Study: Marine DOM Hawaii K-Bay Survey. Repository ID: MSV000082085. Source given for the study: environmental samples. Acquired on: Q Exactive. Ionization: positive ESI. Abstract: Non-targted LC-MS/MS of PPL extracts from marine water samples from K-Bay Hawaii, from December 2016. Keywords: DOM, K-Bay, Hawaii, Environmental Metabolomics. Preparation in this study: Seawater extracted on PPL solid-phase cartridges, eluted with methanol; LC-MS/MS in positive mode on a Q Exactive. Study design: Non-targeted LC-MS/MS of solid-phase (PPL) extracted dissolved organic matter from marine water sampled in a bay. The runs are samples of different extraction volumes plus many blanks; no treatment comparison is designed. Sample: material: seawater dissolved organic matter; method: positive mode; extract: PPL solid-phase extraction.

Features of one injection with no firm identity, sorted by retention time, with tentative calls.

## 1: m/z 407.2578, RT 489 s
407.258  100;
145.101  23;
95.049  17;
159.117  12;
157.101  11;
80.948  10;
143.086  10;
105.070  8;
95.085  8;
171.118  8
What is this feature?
Tentative composition C27H35O3+.
Annotated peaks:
m/z 95.049 C6H7O+
m/z 95.085 C7H11+
m/z 105.070 C8H9+
m/z 143.086 C11H11+
m/z 145.101 C11H13+
m/z 157.101 C12H13+
m/z 159.117 C12H15+
m/z 171.118 C13H15+
m/z 407.258 precursor

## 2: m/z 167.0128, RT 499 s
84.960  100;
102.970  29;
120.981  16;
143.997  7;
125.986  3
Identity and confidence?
Likely inorganic or metal-containing ion.

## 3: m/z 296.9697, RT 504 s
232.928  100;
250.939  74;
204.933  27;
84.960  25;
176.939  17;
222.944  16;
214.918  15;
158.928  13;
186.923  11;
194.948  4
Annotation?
Likely inorganic or metal-containing ion.

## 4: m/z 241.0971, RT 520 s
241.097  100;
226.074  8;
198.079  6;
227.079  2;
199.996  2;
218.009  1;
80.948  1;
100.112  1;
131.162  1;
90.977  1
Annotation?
Likely formula C14H12N2O2 ([M+H]+, ion C14H13N2O2+).
Annotated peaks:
m/z 198.079 C12H10N2O+•
m/z 226.074 C13H10N2O2+•
m/z 241.097 precursor

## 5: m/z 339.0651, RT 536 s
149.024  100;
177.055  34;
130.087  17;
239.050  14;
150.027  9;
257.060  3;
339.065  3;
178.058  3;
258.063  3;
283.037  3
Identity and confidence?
Reads as calcium adduct ion (CaC16H15N2O4+).

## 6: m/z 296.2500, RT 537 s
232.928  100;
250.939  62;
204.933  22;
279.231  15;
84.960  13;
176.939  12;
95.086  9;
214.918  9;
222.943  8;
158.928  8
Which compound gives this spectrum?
Likely inorganic or metal-containing ion.

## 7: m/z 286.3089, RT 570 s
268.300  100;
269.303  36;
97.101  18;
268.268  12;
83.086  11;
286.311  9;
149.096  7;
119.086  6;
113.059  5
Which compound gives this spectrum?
Tentatively 1-aminooctadecan-4-ol, CCCCCCCCCCCCCCC(O)CCCN or a related isomer (C18H39NO, [M+H]+).
Annotated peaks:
m/z 83.086 C6H11+
m/z 97.101 C7H13+ (loss of C11H27NO)
m/z 268.300 C18H38N+ (loss of H2O)
m/z 286.311 precursor

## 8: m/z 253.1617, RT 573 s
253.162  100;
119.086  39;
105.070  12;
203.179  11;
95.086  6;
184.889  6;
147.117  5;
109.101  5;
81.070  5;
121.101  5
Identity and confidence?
Tentative composition C15H25OS+.
Annotated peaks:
m/z 81.070 C6H9+ (loss of C9H16OS)
m/z 95.086 C7H11+ (loss of C8H14OS)
m/z 105.070 C8H9+ (loss of C7H16OS)
m/z 109.101 C8H13+ (loss of C7H12OS)
m/z 119.086 C9H11+ (loss of C6H14OS)
m/z 121.101 C9H13+ (loss of C6H12OS)
m/z 147.117 C11H15+ (loss of C4H10OS)
m/z 203.179 C15H23+ (loss of H2OS)
m/z 253.162 precursor

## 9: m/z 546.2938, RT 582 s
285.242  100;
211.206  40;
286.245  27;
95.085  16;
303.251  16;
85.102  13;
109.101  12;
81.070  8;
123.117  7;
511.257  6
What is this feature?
A weak lead: SQMG 14:0, C23H44O11S, [M+NH4]+.
Annotated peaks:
m/z 81.070 C6H9+
m/z 85.102 C6H13+
m/z 95.085 C7H11+
m/z 109.101 C8H13+
m/z 123.117 C9H15+
m/z 211.206 C14H27O+
m/z 285.242 C17H33O3+
m/z 511.257 C23H43O10S+ (loss of H2O + NH3)

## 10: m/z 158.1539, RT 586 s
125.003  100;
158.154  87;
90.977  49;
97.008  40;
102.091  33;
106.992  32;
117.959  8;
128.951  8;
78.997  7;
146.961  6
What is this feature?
Tentative composition C9H20NO+. This scan alone may not settle the call. Much of the strong signal is not assigned to this ion.

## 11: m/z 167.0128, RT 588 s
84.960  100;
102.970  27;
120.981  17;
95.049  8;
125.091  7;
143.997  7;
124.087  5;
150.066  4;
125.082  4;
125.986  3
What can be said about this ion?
Likely inorganic or metal-containing ion.

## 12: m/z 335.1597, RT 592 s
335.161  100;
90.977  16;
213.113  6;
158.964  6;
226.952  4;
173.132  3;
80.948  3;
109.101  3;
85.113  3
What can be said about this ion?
No confident match or formula.

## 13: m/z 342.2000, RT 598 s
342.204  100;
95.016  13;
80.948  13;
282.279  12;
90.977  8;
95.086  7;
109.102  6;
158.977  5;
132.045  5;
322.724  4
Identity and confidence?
Unknown.

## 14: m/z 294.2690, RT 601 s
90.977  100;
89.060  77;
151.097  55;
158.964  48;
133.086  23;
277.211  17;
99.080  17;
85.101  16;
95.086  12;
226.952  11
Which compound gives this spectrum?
No confident match or formula.

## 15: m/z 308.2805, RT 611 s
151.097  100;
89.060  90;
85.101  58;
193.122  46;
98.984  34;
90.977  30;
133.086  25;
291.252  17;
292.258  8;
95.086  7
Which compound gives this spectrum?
Tentatively 2-[2-(2-decoxyethoxy)ethoxy]ethanol, CCCCCCCCCCOCCOCCOCCO or a related isomer (C16H34O4, [M+NH4]+). Class: Organooxygen compounds.
Annotated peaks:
m/z 85.101 C6H13+
m/z 95.086 C7H11+
m/z 151.097 C6H15O4+ (loss of C10H23N)
m/z 291.252 C16H35O4+ (loss of NH3)
Structure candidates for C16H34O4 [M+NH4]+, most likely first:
2-[2-(2-decoxyethoxy)ethoxy]ethanol, CCCCCCCCCCOCCOCCOCCO: 52%
2-[2-[2-(8-methylnonoxy)ethoxy]ethoxy]ethanol, CC(C)CCCCCCCOCCOCCOCCO: 11%
none of these: 37%

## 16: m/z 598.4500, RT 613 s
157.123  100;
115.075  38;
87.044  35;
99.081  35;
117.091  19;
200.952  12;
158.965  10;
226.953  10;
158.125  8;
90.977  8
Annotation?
Likely formula C30H60O10 ([M+NH4]+, ion C30H64NO10+).
Annotated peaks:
m/z 87.044 C4H7O2+
m/z 99.081 C6H11O+
m/z 115.075 C6H11O2+
m/z 117.091 C6H13O2+
m/z 157.123 C9H17O2+
Structure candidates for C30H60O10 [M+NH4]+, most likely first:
CCC(C)(C)C(=O)OCC(C)OCC(C)OCC(C)OCC(C)OCC(C)OCC(C)OCC(C)OCC(C)O: 19%
C=CCOCC(C)OCC(C)OCC(C)OCC(C)OCC(C)OCC(C)OCC(C)OCC(C)OCC(C)O (in silico): 8%
C=CCOC(C)COC(C)COC(C)COC(C)COC(C)COC(C)COC(C)COC(C)COC(C)CO (in silico): 3%
none of these: 70%

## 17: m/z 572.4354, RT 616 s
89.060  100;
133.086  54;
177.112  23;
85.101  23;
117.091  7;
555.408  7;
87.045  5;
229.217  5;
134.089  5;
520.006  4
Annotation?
Tentatively CCCCCCCCCCOCCOCCOCCOCCOCCOCCOCCOCCOCCO or a related isomer (C28H58O10, [M+NH4]+). Class: Organooxygen compounds.
Annotated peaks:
m/z 85.101 C6H13+
m/z 87.045 C4H7O2+
m/z 89.060 C4H9O2+
m/z 117.091 C6H13O2+
m/z 133.086 C6H13O3+
m/z 177.112 C8H17O4+
m/z 229.217 C14H29O2+
m/z 555.408 C28H59O10+ (loss of NH3)
Structure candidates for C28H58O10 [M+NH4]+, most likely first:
CCCCCCCCCCOCCOCCOCCOCCOCCOCCOCCOCCOCCO: 51%
CC(C)CCCCCCCOCCOCCOCCOCCOCCOCCOCCOCCOCCO: 4%
none of these: 45%

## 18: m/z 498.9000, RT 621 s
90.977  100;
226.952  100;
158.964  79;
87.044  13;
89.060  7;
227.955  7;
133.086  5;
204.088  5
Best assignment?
Reads as salt cluster ion (C7H3O10F6Na6+).

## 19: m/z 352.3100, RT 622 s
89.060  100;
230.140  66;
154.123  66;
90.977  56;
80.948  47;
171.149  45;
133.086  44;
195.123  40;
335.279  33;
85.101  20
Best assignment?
Unassigned.

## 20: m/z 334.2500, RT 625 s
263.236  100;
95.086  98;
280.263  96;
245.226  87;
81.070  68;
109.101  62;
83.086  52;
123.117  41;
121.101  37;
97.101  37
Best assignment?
Unknown.

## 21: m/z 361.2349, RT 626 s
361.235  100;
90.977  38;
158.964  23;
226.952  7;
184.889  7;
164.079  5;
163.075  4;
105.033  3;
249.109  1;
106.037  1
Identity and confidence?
Tentative composition C20H34NaO4+. This scan alone may not settle the call.

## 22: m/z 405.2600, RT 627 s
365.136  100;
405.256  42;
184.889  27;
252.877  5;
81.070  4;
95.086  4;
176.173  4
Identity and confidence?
Tentative composition C22H38NaO5+. This scan alone may not settle the call. Much of the strong signal is not assigned to this ion.

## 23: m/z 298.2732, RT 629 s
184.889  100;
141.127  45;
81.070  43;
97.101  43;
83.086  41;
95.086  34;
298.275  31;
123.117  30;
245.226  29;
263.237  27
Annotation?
The ion is C18H36NO2+.
Annotated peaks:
m/z 81.070 C6H9+
m/z 83.086 C6H11+
m/z 95.086 C7H11+
m/z 97.101 C7H13+
m/z 123.117 C9H15+ (loss of C9H21NO2)
m/z 141.127 C9H17O+ (loss of C9H19NO)
m/z 245.226 C18H29+ (loss of 2 H2O + NH3)
m/z 263.237 C18H31O+ (loss of H2O + NH3)
m/z 298.275 precursor

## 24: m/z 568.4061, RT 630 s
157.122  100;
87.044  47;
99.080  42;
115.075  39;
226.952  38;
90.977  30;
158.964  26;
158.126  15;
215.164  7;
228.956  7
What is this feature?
Likely formula C28H54O10 ([M+NH4]+, ion C28H58NO10+).
Annotated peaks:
m/z 87.044 C4H7O2+
m/z 99.080 C6H11O+
m/z 115.075 C6H11O2+
m/z 157.122 C9H17O2+
m/z 215.164 C12H23O3+

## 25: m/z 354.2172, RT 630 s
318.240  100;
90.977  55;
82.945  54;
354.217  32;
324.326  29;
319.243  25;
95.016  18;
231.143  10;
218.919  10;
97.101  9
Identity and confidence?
Neutral losses: HCl to 318.240.

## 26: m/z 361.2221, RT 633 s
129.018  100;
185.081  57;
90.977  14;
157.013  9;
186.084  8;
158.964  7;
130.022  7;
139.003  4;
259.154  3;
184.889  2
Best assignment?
[M+H]+ of C18H32O7, probably Tributyl citrate, CCCCOC(=O)CC(O)(CC(=O)OCCCC)C(=O)OCCCC. Class: Carboxylic acids and derivatives.
Annotated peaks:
m/z 129.018 C5H5O4+
m/z 157.013 C6H5O5+
m/z 185.081 C9H13O4+ (loss of C9H20O3)
Structure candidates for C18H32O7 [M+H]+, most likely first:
Tributyl citrate, CCCCOC(=O)CC(O)(CC(=O)OCCCC)C(=O)OCCCC: 80%
tris(2-methylpropyl) 2-hydroxypropane-1,2,3-tricarboxylate, CC(C)COC(=O)CC(O)(CC(=O)OCC(C)C)C(=O)OCC(C)C: 5%
none of these: 15%

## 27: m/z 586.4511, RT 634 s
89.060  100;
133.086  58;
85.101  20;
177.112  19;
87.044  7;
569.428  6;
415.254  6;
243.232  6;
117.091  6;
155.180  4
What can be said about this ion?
Likely CCCCCCCCCCCOCCOCCOCCOCCOCCOCCOCCOCCOCCO or a close isomer (C29H60O10, [M+NH4]+). Class: Organooxygen compounds.
Annotated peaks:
m/z 85.101 C6H13+
m/z 87.044 C4H7O2+
m/z 89.060 C4H9O2+
m/z 117.091 C6H13O2+
m/z 133.086 C6H13O3+
m/z 155.180 C11H23+
m/z 177.112 C8H17O4+
m/z 243.232 C15H31O2+
m/z 415.254 C18H39O10+ (loss of C11H25N)
m/z 569.428 C29H61O10+ (loss of NH3)
Structure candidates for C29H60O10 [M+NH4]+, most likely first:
CCCCCCCCCCCOCCOCCOCCOCCOCCOCCOCCOCCOCCO: 70%
none of these: 30%

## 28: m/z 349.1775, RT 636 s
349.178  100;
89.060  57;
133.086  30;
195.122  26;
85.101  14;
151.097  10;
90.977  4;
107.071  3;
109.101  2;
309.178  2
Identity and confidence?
Ranked ion formulas (unconfirmed): C16H30O6P+ 0.54. Top candidate: [M+H]+ of C16H29O6P. Under C16H30O6P+: peaks explained: 133.086 C6H13O3+, 107.071 C4H11O3+, 89.060 C4H9O2+, 85.101 C6H13+.

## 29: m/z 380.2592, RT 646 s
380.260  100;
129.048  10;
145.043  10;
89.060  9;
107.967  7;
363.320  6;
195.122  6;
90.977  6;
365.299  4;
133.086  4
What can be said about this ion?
No annotation.

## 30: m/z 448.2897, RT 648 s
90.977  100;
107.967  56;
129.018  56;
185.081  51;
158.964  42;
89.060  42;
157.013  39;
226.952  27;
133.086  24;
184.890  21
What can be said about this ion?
Tentative composition C22H42NO8+. Much of the strong signal is not assigned to this ion.

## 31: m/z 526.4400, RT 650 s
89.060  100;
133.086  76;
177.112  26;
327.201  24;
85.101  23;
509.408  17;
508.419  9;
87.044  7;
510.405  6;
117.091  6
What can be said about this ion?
Not annotated.

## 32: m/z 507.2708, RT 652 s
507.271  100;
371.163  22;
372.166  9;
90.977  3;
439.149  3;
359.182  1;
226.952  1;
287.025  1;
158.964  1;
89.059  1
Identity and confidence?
The ion is C29H40NaO6+. Another ion of the same compound would help confirm this.

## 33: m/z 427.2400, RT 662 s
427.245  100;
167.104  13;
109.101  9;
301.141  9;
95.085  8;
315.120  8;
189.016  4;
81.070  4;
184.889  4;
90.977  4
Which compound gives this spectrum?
No annotation.

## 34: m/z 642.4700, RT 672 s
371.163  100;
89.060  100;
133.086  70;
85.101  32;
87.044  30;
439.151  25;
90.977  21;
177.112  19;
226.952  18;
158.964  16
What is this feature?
Tentative composition C39H64NO6+.
Annotated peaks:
m/z 85.101 C6H13+
m/z 87.044 C4H7O2+
